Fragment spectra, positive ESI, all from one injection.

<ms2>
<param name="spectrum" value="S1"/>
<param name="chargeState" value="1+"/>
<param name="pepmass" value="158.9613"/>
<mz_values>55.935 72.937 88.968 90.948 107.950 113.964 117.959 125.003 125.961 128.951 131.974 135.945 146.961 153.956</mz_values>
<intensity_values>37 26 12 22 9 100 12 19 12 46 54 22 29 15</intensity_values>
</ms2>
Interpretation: Reads as inorganic or metal-containing ion. Observed at 732 s.

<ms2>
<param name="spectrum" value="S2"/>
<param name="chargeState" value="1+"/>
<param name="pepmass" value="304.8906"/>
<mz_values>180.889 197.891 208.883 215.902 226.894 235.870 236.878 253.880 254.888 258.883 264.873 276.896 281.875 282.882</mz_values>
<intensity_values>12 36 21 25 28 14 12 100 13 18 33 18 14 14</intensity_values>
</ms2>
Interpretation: Reads as inorganic or metal-containing ion. Observed at 732 s.

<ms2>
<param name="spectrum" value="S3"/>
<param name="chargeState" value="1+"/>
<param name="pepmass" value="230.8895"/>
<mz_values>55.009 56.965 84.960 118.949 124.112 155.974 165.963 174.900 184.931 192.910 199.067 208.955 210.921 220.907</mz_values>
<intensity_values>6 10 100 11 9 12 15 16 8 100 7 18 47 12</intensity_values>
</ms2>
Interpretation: Reads as inorganic or metal-containing ion. Observed at 732 s.

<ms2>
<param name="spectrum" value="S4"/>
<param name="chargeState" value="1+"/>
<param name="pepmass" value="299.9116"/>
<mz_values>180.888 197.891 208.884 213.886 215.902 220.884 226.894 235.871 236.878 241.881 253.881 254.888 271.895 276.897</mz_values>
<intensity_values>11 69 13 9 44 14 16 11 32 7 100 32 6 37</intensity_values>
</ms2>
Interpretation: Reads as inorganic or metal-containing ion. Observed at 733 s.

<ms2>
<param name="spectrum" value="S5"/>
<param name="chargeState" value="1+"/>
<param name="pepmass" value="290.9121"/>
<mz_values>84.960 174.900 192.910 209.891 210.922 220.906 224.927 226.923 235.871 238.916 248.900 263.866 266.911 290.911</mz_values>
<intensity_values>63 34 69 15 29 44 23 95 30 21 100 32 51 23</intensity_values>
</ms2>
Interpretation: Reads as inorganic or metal-containing ion. Observed at 733 s.

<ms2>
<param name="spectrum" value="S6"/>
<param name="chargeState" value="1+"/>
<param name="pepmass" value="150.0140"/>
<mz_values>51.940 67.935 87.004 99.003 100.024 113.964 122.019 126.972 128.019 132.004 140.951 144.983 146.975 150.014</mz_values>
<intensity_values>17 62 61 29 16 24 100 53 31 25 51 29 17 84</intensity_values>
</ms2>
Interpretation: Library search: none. No confident formula. Losses from the precursor: H2O to 132.004, CO to 122.019. Observed at 734 s.

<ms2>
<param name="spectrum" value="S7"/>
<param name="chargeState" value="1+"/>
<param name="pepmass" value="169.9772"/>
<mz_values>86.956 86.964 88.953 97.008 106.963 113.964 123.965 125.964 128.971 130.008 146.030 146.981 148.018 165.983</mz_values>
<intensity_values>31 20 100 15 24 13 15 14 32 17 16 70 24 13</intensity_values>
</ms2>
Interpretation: Reads as inorganic or metal-containing ion. Observed at 735 s.

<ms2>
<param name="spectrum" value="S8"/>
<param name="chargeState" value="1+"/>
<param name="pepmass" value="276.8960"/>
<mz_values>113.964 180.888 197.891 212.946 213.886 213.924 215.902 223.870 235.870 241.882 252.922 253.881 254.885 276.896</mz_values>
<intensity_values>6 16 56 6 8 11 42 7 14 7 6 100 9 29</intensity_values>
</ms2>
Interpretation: Reads as inorganic or metal-containing ion. Observed at 735 s.

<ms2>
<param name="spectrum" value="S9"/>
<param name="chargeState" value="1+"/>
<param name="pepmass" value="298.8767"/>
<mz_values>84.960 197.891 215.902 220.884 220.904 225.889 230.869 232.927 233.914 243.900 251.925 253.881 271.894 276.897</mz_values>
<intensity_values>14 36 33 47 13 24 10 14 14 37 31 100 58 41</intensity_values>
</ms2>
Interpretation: Reads as inorganic or metal-containing ion. Observed at 735 s.

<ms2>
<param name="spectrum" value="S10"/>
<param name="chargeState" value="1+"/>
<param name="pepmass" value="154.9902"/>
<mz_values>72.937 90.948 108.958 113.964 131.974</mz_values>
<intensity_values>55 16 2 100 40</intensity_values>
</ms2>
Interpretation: Reads as inorganic or metal-containing ion. Observed at 736 s.

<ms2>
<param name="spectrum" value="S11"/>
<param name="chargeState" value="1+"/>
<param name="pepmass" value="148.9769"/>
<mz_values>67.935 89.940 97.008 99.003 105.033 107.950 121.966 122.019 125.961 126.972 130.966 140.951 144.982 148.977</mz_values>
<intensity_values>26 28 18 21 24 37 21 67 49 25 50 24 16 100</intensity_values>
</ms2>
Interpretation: Reads as inorganic or metal-containing ion. Observed at 736 s.

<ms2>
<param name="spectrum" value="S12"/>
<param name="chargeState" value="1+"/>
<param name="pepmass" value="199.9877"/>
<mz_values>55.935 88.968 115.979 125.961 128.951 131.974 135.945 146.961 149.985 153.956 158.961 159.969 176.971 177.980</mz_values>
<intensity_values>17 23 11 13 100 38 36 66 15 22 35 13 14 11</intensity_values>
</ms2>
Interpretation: Reads as inorganic or metal-containing ion. Observed at 737 s.

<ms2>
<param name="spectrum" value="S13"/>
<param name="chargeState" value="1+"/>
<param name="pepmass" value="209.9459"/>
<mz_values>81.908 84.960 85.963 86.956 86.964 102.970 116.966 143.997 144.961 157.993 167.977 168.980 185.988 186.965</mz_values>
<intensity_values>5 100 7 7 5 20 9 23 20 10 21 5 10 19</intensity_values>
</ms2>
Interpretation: Reads as inorganic or metal-containing ion. Observed at 738 s.

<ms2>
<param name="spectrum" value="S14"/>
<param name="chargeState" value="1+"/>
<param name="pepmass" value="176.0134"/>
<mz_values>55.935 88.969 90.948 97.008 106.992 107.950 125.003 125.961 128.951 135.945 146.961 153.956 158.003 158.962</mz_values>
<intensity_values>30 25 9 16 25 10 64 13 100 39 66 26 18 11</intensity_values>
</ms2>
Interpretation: Reads as inorganic or metal-containing ion. Observed at 738 s.

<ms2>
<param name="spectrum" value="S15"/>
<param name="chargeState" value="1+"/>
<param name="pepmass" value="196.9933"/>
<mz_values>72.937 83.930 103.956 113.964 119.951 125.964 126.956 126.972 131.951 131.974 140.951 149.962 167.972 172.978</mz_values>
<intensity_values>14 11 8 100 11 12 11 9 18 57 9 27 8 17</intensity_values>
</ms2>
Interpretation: Reads as inorganic or metal-containing ion. Observed at 739 s.

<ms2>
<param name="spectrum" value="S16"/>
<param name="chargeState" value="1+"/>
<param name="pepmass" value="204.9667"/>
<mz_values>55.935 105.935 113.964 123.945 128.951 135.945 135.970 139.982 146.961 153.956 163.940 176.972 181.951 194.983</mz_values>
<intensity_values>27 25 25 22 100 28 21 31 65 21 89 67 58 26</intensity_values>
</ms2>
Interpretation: Reads as inorganic or metal-containing ion. Observed at 740 s.

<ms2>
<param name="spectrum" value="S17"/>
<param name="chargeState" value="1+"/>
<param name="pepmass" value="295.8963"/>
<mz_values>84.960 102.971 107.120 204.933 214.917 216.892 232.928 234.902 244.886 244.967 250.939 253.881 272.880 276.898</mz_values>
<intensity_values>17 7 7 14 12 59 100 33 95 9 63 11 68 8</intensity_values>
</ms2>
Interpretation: Reads as inorganic or metal-containing ion. Observed at 740 s.

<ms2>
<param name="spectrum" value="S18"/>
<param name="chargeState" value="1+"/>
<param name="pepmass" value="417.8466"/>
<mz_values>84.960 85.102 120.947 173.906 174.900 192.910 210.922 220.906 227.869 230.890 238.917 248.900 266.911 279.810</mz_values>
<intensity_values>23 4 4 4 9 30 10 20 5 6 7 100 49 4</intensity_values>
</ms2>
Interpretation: Reads as inorganic or metal-containing ion. Observed at 741 s.

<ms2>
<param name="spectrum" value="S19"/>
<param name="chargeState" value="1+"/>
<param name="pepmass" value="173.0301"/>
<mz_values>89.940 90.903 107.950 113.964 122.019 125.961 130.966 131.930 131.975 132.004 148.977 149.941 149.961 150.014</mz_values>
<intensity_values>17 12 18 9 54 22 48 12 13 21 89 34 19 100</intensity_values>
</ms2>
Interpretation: Reads as inorganic or metal-containing ion. Observed at 741 s.

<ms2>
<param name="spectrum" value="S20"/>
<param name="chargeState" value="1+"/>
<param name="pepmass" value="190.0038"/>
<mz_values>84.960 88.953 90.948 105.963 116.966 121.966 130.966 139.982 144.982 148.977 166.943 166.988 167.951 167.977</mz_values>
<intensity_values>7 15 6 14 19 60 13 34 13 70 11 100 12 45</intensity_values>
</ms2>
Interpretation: Reads as inorganic or metal-containing ion. Observed at 741 s.

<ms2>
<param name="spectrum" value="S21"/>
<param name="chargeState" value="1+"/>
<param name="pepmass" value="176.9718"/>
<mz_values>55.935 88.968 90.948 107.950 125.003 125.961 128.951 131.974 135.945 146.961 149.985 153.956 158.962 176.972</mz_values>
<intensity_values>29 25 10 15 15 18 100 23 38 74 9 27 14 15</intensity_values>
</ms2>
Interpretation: Reads as inorganic or metal-containing ion. Observed at 741 s.

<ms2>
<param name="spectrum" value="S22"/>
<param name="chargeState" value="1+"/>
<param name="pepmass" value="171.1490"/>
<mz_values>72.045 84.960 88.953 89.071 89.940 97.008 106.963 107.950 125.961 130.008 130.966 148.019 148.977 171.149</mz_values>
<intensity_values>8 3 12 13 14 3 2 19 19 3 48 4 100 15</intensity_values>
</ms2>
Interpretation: Best ion formula, uncertain: C9H19N2O+. Much of the strong signal is not assigned to this ion. Observed at 741 s.

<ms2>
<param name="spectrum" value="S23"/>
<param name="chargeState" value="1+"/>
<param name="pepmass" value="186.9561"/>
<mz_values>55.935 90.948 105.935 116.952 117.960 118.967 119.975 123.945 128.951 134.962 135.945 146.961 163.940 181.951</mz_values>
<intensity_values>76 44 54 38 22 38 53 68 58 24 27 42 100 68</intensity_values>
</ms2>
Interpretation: Reads as inorganic or metal-containing ion. Observed at 742 s.

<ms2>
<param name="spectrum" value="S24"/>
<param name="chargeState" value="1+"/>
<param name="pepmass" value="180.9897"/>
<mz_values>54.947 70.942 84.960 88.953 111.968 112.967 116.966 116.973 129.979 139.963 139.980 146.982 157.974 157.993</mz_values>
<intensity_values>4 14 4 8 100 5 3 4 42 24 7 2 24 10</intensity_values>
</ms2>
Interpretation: Reads as inorganic or metal-containing ion. Observed at 743 s.

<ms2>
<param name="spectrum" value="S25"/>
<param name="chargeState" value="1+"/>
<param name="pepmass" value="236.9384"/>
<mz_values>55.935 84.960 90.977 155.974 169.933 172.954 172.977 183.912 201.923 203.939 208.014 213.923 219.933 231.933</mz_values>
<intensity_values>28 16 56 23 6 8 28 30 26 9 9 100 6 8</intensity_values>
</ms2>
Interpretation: Reads as inorganic or metal-containing ion. Observed at 743 s.

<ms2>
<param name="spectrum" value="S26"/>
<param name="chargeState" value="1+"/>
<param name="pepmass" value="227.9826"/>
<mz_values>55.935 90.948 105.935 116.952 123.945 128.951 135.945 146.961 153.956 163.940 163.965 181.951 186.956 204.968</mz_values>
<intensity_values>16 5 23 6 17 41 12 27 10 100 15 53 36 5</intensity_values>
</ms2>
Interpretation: Reads as inorganic or metal-containing ion. Observed at 743 s.

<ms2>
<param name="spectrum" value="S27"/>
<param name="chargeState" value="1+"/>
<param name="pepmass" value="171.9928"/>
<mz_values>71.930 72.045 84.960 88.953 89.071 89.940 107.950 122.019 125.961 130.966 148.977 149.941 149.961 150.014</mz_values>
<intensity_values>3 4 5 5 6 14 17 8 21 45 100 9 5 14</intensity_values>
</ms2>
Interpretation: Reads as inorganic or metal-containing ion. Observed at 745 s.

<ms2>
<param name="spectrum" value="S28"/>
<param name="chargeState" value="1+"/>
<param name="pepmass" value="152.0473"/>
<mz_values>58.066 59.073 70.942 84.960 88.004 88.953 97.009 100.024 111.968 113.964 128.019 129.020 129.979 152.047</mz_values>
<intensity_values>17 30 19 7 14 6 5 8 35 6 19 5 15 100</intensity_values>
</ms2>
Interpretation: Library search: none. No confident formula. By mass alone: 58.066 C3H8N+. Observed at 745 s.

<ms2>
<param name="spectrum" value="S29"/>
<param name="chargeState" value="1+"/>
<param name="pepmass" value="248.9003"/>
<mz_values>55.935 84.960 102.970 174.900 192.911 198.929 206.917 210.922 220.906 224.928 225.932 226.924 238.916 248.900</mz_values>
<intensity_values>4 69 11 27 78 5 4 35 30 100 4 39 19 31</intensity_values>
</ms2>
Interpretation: Reads as inorganic or metal-containing ion. Observed at 745 s.

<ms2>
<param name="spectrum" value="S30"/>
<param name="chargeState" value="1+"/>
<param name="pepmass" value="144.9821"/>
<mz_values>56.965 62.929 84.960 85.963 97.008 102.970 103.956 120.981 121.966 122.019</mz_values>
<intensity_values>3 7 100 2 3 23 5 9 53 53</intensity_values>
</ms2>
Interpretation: Reads as inorganic or metal-containing ion. Observed at 746 s.

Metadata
Study organism: Homo sapiens
Acquired on: Q Exactive
Preparation in this study: Thermo Q Exactive, C18 reversed-phase UHPLC, positive polarity data-dependent LC-MS/MS.
Material: baby formula
Product: Abbott Total Comfort
Method: C18 RP-UHPLC, positive mode, Q Exactive
Study: FOOD Project - Baby Formula
